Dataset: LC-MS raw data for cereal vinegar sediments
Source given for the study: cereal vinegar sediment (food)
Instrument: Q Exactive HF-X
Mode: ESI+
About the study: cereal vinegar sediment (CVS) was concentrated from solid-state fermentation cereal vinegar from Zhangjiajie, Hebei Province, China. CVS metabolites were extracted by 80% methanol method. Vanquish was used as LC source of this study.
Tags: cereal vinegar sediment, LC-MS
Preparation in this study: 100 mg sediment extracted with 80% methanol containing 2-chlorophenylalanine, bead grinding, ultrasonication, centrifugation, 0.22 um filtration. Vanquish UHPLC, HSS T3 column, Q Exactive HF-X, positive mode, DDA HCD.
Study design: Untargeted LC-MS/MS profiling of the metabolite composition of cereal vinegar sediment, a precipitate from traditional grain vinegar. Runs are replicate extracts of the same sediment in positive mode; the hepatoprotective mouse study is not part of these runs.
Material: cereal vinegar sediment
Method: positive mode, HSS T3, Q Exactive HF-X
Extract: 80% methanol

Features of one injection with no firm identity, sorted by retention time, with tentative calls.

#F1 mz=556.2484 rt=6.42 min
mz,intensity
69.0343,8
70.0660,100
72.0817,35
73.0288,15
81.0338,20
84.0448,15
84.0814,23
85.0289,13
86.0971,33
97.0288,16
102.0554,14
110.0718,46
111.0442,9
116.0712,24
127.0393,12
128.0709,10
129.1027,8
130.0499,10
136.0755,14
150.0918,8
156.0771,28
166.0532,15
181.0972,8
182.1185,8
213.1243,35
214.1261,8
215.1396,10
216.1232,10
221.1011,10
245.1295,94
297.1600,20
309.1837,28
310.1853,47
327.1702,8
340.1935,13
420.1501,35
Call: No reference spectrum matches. Formula: undetermined. By mass alone: 156.0771 C6H10N3O2+, 150.0918 C9H12NO+, 129.1027 C6H13N2O+, 128.0709 C6H10NO2+, 127.0393 C6H7O3+, 116.0712 C5H10NO2+, 111.0442 C6H7O2+, 110.0718 C5H8N3+, 102.0554 C4H8NO2+, 97.0288 C5H5O2+, 86.0971 C5H12N+, 85.0289 C4H5O2+, 84.0814 C5H10N+, 84.0448 C4H6NO+, 81.0338 C5H5O+, 73.0288 C3H5O2+, 70.0660 C4H8N+, 69.0343 C4H5O+. Commonly read as 110.0718 (histidine immonium), 86.0971 (leucine or isoleucine immonium), 84.0814 (lysine or pipecolate immonium), though other structures fit.

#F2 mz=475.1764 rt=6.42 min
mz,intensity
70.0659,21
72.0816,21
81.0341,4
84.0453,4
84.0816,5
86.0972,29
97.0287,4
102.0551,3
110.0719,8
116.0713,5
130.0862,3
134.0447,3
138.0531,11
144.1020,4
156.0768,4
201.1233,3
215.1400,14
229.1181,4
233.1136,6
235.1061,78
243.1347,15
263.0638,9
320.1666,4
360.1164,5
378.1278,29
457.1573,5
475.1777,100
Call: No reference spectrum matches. Formula: undetermined. By mass alone: 116.0713 C5H10NO2+, 110.0719 C5H8N3+, 86.0972 C5H12N+, 84.0816 C5H10N+, 84.0453 C4H6NO+, 72.0816 C4H10N+, 70.0659 C4H8N+. Commonly read as 86.0972 (leucine or isoleucine immonium), 70.0659 (proline immonium), though other structures fit.

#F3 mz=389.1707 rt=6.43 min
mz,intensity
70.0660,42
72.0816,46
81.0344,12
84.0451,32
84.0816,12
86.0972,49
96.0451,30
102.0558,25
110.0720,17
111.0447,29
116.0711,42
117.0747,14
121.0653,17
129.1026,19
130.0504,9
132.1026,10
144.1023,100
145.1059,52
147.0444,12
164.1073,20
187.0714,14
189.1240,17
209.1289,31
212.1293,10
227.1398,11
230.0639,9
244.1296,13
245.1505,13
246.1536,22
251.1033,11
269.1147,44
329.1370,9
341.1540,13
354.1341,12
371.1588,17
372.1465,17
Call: Ion C20H25N2O6+, likely [M+H]+ of C20H24N2O6; structure open.
Peak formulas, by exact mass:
70.0660 C4H8N+
72.0816 C4H10N+
81.0344 C5H5O+
84.0451 C4H6NO+
84.0816 C5H10N+
86.0972 C5H12N+
96.0451 C5H6NO+
102.0558 C4H8NO2+
111.0447 C6H7O2+
116.0711 C5H10NO2+
121.0653 C8H9O+
129.1026 C6H13N2O+
130.0504 C5H8NO3+
132.1026 C6H14NO2+
144.1023 C7H14NO2+
147.0444 C9H7O2+
164.1073 C10H14NO+
187.0714 C7H11N2O4+
189.1240 C8H17N2O3+
209.1289 C11H17N2O2+ (loss of C9H8O4)
212.1293 C11H18NO3+ (loss of C9H7NO3)
227.1398 C11H19N2O3+ (loss of C9H6O3)
251.1033 C12H15N2O4+ (loss of C8H10O2)
269.1147 C12H17N2O5+ (loss of C8H8O)
354.1341 C20H20NO5+ (loss of H2O + NH3)
372.1465 C20H22NO6+ (loss of NH3)

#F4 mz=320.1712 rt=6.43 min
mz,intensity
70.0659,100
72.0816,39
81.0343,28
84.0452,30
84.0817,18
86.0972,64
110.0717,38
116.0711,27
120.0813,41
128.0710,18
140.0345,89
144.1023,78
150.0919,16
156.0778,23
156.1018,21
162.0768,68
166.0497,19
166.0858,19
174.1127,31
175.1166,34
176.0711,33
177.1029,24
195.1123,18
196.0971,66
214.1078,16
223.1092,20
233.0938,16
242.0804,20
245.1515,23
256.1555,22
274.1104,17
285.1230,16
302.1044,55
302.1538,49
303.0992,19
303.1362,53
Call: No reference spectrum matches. Candidate ion formulas, none certain: C15H22N5O3+ 0.09. Neutral losses: CH2O2 + H2O to 256.1555. By mass alone: 162.0768 C6H12NO4+, 156.0778 C6H10N3O2+, 144.1023 C7H14NO2+, 128.0710 C6H10NO2+, 120.0813 C8H10N+, 116.0711 C5H10NO2+, 110.0717 C5H8N3+, 86.0972 C5H12N+, 84.0817 C5H10N+, 84.0452 C4H6NO+, 81.0343 C5H5O+, 72.0816 C4H10N+, 70.0659 C4H8N+. Commonly read as 120.0813 (phenylalanine immonium), 110.0717 (histidine immonium), 86.0972 (leucine or isoleucine immonium), though other structures fit.

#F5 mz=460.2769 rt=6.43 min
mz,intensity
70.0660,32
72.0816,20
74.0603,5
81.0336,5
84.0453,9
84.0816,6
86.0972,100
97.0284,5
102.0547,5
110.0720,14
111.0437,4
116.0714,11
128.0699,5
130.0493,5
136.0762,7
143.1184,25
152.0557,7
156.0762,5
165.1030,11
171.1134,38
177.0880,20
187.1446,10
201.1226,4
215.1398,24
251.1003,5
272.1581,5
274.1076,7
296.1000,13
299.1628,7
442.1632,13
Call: Tentative composition C20H38N5O7+. Another ion of the same compound would help confirm this.
Peak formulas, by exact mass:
70.0660 C4H8N+
72.0816 C4H10N+
74.0603 C3H8NO+
81.0336 C5H5O+
84.0453 C4H6NO+
84.0816 C5H10N+
86.0972 C5H12N+
97.0284 C5H5O2+
102.0547 C4H8NO2+
110.0720 C5H8N3+
111.0437 C6H7O2+
116.0714 C5H10NO2+
136.0762 C8H10NO+
143.1184 C7H15N2O+
152.0557 C4H10NO5+
165.1030 C9H13N2O+
171.1134 C8H15N2O2+
177.0880 C6H13N2O4+
187.1446 C9H19N2O2+
215.1398 C10H19N2O3+
251.1003 C7H15N4O6+
272.1581 C7H22N5O6+ (loss of C13H16O)

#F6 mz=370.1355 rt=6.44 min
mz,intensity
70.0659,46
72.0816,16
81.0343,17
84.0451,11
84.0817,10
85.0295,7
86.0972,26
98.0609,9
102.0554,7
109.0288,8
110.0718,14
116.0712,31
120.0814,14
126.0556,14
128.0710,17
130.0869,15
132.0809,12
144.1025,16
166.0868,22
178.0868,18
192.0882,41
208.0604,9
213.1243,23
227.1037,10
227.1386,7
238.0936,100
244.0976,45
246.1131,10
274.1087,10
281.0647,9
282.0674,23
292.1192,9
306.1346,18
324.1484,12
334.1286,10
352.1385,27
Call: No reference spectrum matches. Candidate ion formulas, none certain: C14H20N5O7+ 0.42. Neutral losses: C5H8O4 to 238.0936. By mass alone: 144.1025 C7H14NO2+, 132.0809 C9H10N+, 130.0869 C6H12NO2+, 128.0710 C6H10NO2+, 126.0556 C6H8NO2+, 120.0814 C8H10N+, 116.0712 C5H10NO2+, 110.0718 C5H8N3+, 109.0288 C6H5O2+, 102.0554 C4H8NO2+, 98.0609 C5H8NO+, 86.0972 C5H12N+, 84.0451 C4H6NO+, 81.0343 C5H5O+, 72.0816 C4H10N+, 70.0659 C4H8N+. Commonly read as 86.0972 (leucine or isoleucine immonium), 70.0659 (proline immonium), though other structures fit.

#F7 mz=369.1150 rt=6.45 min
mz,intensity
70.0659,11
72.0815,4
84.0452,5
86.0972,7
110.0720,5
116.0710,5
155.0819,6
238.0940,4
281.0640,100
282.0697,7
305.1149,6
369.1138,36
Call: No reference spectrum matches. Candidate ion formulas, none certain: C13H17N6O7+ 0.34. By mass alone: 155.0819 C7H11N2O2+, 86.0972 C5H12N+, 70.0659 C4H8N+.

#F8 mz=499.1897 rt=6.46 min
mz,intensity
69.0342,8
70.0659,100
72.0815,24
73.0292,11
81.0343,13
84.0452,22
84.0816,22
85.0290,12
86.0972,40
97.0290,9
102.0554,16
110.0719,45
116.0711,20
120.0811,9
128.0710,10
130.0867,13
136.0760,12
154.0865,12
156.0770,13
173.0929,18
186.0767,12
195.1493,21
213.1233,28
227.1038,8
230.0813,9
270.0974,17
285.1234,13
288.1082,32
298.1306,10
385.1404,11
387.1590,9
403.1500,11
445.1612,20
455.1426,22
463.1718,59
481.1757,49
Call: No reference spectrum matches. Formula: undetermined. Neutral losses: 2 H2O to 463.1718, 3 H2O to 445.1612. By mass alone: 173.0929 C7H13N2O3+, 156.0770 C6H10N3O2+, 154.0865 C8H12NO2+, 136.0760 C8H10NO+, 130.0867 C6H12NO2+, 128.0710 C6H10NO2+, 120.0811 C8H10N+, 116.0711 C5H10NO2+, 110.0719 C5H8N3+, 102.0554 C4H8NO2+, 97.0290 C5H5O2+, 86.0972 C5H12N+, 85.0290 C4H5O2+, 84.0816 C5H10N+, 84.0452 C4H6NO+, 81.0343 C5H5O+, 73.0292 C3H5O2+, 72.0815 C4H10N+, 70.0659 C4H8N+, 69.0342 C4H5O+. Commonly read as 110.0719 (histidine immonium), 86.0972 (leucine or isoleucine immonium), 84.0816 (lysine or pipecolate immonium), though other structures fit.

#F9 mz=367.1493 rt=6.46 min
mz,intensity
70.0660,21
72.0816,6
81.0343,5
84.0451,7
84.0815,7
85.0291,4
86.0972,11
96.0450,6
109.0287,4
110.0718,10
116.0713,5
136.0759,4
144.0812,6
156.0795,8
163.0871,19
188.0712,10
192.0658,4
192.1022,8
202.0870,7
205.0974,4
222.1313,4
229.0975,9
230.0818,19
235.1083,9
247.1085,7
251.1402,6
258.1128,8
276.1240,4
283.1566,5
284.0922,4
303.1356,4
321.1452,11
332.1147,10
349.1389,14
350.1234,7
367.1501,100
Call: [M+H]+ of C17H22N2O7; probably 1-beta-D-Glucopyranosyl-L-tryptophan, NC(Cc1cn(C2OC(CO)C(O)C(O)C2O)c2ccccc12)C(=O)O or a near isomer.
Chance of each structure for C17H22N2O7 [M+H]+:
Tryptophan 2-C-mannoside, NC(Cc1c(C2OC(CO)C(O)C(O)C2O)[nH]c2ccccc12)C(=O)O, p=0.05
1-beta-D-Glucopyranosyl-L-tryptophan, NC(Cc1cn(C2OC(CO)C(O)C(O)C2O)c2ccccc12)C(=O)O, p=0.05
not listed, p=0.90
Peak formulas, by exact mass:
70.0660 C4H8N+
72.0816 C4H10N+
81.0343 C5H5O+
84.0451 C4H6NO+
84.0815 C5H10N+
85.0291 C4H5O2+
86.0972 C5H12N+
96.0450 C5H6NO+
109.0287 C6H5O2+
116.0713 C5H10NO2+
136.0759 C8H10NO+
144.0812 C10H10N+
163.0871 C9H11N2O+
188.0712 C11H10NO2+ (loss of C6H13NO5)
192.0658 C10H10NO3+ (loss of C7H13NO4)
192.1022 C11H14NO2+ (loss of C6H9NO5)
202.0870 C12H12NO2+ (loss of C5H11NO5)
205.0974 C11H13N2O2+ (loss of C6H10O5)
229.0975 C13H13N2O2+ (loss of C4H10O5)
230.0818 C13H12NO3+ (loss of C4H11NO4)
235.1083 C12H15N2O3+ (loss of C5H8O4)
247.1085 C13H15N2O3+ (loss of C4H8O4)
251.1402 C13H19N2O3+ (loss of C4H4O4)
258.1128 C15H16NO3+ (loss of C2H7NO4)
276.1240 C15H18NO4+ (loss of C2H5NO3)
284.0922 C16H14NO4+ (loss of CH9NO3)
303.1356 C16H19N2O4+ (loss of CH2O2 + H2O)
321.1452 C16H21N2O5+ (loss of CH2O2)
332.1147 C17H18NO6+ (loss of H2O + NH3)
367.1501 C17H23N2O7+ (precursor)

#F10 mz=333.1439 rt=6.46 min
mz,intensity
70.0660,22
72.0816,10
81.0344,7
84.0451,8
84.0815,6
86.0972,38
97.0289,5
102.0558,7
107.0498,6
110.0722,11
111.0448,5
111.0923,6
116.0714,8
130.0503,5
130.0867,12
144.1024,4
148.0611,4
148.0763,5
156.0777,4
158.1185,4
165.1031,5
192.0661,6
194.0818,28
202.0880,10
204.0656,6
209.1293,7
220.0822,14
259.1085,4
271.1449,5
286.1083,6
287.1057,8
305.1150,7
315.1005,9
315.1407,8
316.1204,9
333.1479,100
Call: Tentative composition C17H21N2O5+. A better scan would help confirm this.
Peak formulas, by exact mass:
70.0660 C4H8N+
72.0816 C4H10N+
81.0344 C5H5O+
84.0451 C4H6NO+
84.0815 C5H10N+
86.0972 C5H12N+
97.0289 C5H5O2+
102.0558 C4H8NO2+
107.0498 C7H7O+
111.0448 C6H7O2+
111.0923 C6H11N2+
116.0714 C5H10NO2+
130.0503 C5H8NO3+
130.0867 C6H12NO2+
144.1024 C7H14NO2+ (loss of C10H7NO3)
148.0611 C5H10NO4+ (loss of C12H11NO)
148.0763 C9H10NO+ (loss of C8H11NO4)
158.1185 C8H16NO2+ (loss of C9H5NO3)
165.1031 C9H13N2O+ (loss of C8H8O4)
192.0661 C10H10NO3+ (loss of C7H11NO2)
194.0818 C10H12NO3+ (loss of C7H9NO2)
202.0880 C12H12NO2+ (loss of C5H9NO3)
204.0656 C11H10NO3+ (loss of C6H11NO2)
209.1293 C11H17N2O2+ (loss of C6H4O3)
259.1085 C14H15N2O3+ (loss of C3H6O2)
271.1449 C16H19N2O2+ (loss of CH2O3)
286.1083 C16H16NO4+ (loss of CH5NO)
305.1150 C15H17N2O5+ (loss of C2H4)
316.1204 C17H18NO5+ (loss of NH3)
333.1479 C17H21N2O5+ (precursor)

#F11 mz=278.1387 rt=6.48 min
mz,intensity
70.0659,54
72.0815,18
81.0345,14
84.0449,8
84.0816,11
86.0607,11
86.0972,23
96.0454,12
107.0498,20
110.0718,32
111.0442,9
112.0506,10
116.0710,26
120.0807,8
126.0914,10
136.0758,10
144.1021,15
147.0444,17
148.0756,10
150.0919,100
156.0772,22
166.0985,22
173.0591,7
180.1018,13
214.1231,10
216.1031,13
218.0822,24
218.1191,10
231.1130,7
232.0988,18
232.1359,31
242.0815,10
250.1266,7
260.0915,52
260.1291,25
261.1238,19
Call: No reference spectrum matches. Formula: undetermined. Neutral losses: H2O to 260.1291, C2H6O to 232.0988, C2H4O2 to 218.1191. By mass alone: 156.0772 C6H10N3O2+, 150.0919 C9H12NO+, 126.0914 C7H12NO+, 116.0710 C5H10NO2+, 112.0506 C4H6N3O+, 111.0442 C6H7O2+, 110.0718 C5H8N3+, 107.0498 C7H7O+, 96.0454 C5H6NO+, 86.0972 C5H12N+, 86.0607 C4H8NO+, 84.0816 C5H10N+, 84.0449 C4H6NO+, 72.0815 C4H10N+, 70.0659 C4H8N+. Commonly read as 110.0718 (histidine immonium), 86.0972 (leucine or isoleucine immonium), 70.0659 (proline immonium), though other structures fit.

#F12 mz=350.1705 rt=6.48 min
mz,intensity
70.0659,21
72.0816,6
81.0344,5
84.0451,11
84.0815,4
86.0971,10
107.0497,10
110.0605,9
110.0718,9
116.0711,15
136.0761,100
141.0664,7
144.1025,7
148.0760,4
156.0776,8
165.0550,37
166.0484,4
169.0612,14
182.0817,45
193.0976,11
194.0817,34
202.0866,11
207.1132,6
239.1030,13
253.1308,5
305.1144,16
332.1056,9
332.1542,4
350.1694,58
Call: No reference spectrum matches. Candidate ion formulas, none certain: C17H24N3O5+ 0.56. The first would be C17H23N3O5 as [M+H]+. Assuming C17H24N3O5+: fragments: 305.1144 C15H17N2O5+, 239.1030 C11H15N2O4+, 207.1132 C11H15N2O2+, 202.0866 C12H12NO2+, 194.0817 C10H12NO3+, 193.0976 C10H13N2O2+, 182.0817 C9H12NO3+, 169.0612 C7H9N2O3+, 165.0550 C9H9O3+, 156.0776 C6H10N3O2+, 148.0760 C9H10NO+, 144.1025 C7H14NO2+, 141.0664 C6H9N2O2+, 136.0761 C8H10NO+, 116.0711 C5H10NO2+, 110.0718 C5H8N3+, 110.0605 C6H8NO+, 107.0497 C7H7O+, 86.0971 C5H12N+, 84.0815 C5H10N+, 84.0451 C4H6NO+, 81.0344 C5H5O+, 72.0816 C4H10N+, 70.0659 C4H8N+. Neutral losses: C2H7N to 305.1144.

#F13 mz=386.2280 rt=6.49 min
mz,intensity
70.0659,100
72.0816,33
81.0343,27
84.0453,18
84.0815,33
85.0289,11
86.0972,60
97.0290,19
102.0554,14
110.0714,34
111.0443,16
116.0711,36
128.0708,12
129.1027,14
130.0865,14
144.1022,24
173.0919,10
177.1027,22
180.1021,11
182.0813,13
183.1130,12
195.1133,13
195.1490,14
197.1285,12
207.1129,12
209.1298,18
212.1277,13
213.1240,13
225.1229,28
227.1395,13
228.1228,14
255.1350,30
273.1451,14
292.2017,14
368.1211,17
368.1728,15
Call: Tentative composition C18H32N3O6+. Another ion of the same compound would help confirm this.
Peak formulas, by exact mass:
70.0659 C4H8N+
72.0816 C4H10N+
81.0343 C5H5O+
84.0453 C4H6NO+
84.0815 C5H10N+
85.0289 C4H5O2+
86.0972 C5H12N+
97.0290 C5H5O2+
102.0554 C4H8NO2+
110.0714 C5H8N3+
111.0443 C6H7O2+
116.0711 C5H10NO2+
128.0708 C6H10NO2+
129.1027 C6H13N2O+
130.0865 C6H12NO2+
144.1022 C7H14NO2+
173.0919 C7H13N2O3+
177.1027 C10H13N2O+
180.1021 C10H14NO2+
182.0813 C9H12NO3+
183.1130 C9H15N2O2+
195.1133 C10H15N2O2+ (loss of C8H17NO4)
197.1285 C10H17N2O2+ (loss of C8H15NO4)
207.1129 C11H15N2O2+ (loss of C7H17NO4)
209.1298 C11H17N2O2+ (loss of C7H15NO4)
213.1240 C10H17N2O3+ (loss of C8H15NO3)
227.1395 C11H19N2O3+ (loss of C7H13NO3)
255.1350 C12H19N2O4+ (loss of C6H13NO2)
273.1451 C12H21N2O5+ (loss of C6H11NO)

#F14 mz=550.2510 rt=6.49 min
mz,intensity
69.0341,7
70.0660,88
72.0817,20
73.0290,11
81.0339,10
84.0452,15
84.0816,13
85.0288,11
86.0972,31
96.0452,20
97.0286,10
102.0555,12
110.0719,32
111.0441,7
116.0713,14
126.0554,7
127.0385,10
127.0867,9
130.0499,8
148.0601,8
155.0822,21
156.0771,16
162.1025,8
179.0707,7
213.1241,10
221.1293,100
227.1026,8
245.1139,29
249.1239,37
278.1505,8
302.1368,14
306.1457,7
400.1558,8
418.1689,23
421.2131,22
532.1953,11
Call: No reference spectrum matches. Formula: undetermined. By mass alone: 156.0771 C6H10N3O2+, 155.0822 C7H11N2O2+, 130.0499 C5H8NO3+, 127.0867 C6H11N2O+, 126.0554 C6H8NO2+, 116.0713 C5H10NO2+, 111.0441 C6H7O2+, 110.0719 C5H8N3+, 102.0555 C4H8NO2+, 97.0286 C5H5O2+, 96.0452 C5H6NO+, 86.0972 C5H12N+, 85.0288 C4H5O2+, 84.0816 C5H10N+, 84.0452 C4H6NO+, 81.0339 C5H5O+, 73.0290 C3H5O2+, 70.0660 C4H8N+, 69.0341 C4H5O+. Commonly read as 110.0719 (histidine immonium), 86.0972 (leucine or isoleucine immonium), 70.0660 (proline immonium), though other structures fit.

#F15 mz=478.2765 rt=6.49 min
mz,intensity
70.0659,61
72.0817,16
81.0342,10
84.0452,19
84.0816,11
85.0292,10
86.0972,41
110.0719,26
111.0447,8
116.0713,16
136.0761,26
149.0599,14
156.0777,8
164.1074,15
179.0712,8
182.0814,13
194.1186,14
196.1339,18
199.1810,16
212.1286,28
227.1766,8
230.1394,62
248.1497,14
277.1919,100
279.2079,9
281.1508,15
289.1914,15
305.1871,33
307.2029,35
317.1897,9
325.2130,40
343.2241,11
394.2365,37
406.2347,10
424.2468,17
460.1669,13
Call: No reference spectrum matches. Formula: undetermined. Neutral losses: 3 H2O to 424.2468. By mass alone: 164.1074 C10H14NO+, 156.0777 C6H10N3O2+, 136.0761 C8H10NO+, 116.0713 C5H10NO2+, 111.0447 C6H7O2+, 110.0719 C5H8N3+, 86.0972 C5H12N+, 85.0292 C4H5O2+, 84.0816 C5H10N+, 84.0452 C4H6NO+, 81.0342 C5H5O+, 70.0659 C4H8N+. Commonly read as 136.0761 (tyrosine immonium), 110.0719 (histidine immonium), 86.0972 (leucine or isoleucine immonium), though other structures fit.

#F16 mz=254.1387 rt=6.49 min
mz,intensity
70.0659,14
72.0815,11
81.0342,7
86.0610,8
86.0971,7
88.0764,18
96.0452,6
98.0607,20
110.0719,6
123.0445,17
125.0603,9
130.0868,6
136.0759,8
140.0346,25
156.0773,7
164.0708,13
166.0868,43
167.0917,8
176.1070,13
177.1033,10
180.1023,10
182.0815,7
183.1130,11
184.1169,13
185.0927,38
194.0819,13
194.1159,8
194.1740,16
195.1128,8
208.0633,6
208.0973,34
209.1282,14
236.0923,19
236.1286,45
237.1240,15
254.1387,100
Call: Tentative composition C13H20NO4+.
Chance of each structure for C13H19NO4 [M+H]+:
ethyl 4-[bis(2-hydroxyethyl)amino]benzoate, CCOC(=O)c1ccc(N(CCO)CCO)cc1, p=0.13
not listed, p=0.87
Peak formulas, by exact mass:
70.0659 C4H8N+ (loss of C9H12O4)
72.0815 C4H10N+ (loss of C9H10O4)
81.0342 C5H5O+ (loss of C8H15NO3)
86.0610 C4H8NO+ (loss of C9H12O3)
86.0971 C5H12N+ (loss of C8H8O4)
88.0764 C4H10NO+ (loss of C9H10O3)
96.0452 C5H6NO+ (loss of C8H14O3)
98.0607 C5H8NO+ (loss of C8H12O3)
123.0445 C7H7O2+ (loss of C6H13NO2)
125.0603 C7H9O2+ (loss of C6H11NO2)
130.0868 C6H12NO2+ (loss of C7H8O2)
136.0759 C8H10NO+ (loss of C5H10O3)
140.0346 C6H6NO3+ (loss of C7H14O)
164.0708 C9H10NO2+ (loss of C4H10O2)
166.0868 C9H12NO2+ (loss of C4H8O2)
176.1070 C11H14NO+ (loss of C2H6O3)
180.1023 C10H14NO2+ (loss of C3H6O2)
182.0815 C9H12NO3+ (loss of C4H8O)
194.0819 C10H12NO3+ (loss of C3H8O)
208.0973 C11H14NO3+ (loss of C2H6O)
236.1286 C13H18NO3+ (loss of H2O)
254.1387 C13H20NO4+ (precursor)
